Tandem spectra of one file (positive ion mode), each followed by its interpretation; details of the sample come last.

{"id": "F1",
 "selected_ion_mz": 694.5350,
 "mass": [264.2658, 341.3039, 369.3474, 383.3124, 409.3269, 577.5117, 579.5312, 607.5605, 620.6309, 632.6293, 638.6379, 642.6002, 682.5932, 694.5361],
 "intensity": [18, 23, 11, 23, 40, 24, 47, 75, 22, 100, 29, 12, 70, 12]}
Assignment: Ion formula C37H77NO8P+; adduct and structure open. A better scan would help confirm this. Some main peaks are unassigned, so the spectrum may be mixed. Elutes at 8.9 min.

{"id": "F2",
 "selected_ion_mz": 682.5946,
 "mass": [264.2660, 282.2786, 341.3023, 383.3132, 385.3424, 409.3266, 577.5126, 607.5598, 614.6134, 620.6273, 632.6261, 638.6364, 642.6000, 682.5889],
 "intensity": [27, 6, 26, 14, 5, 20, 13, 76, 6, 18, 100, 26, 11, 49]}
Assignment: Ion formula probably C41H80NO6+. A better scan would help confirm this. Some main peaks are unassigned, so the spectrum may be mixed. Elutes at 8.9 min.

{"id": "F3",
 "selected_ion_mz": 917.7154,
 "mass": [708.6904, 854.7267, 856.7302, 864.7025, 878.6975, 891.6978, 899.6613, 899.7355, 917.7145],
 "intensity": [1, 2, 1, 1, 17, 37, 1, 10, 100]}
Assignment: Ion formula probably C57H98NaO7+. Elutes at 8.9 min.
Peaks: 891.6978: C55H96NaO7+ loss of C2H2; 917.7145: C57H98NaO7+ (precursor)

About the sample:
Sample origin: Homo sapiens
This injection: material: plasma
Data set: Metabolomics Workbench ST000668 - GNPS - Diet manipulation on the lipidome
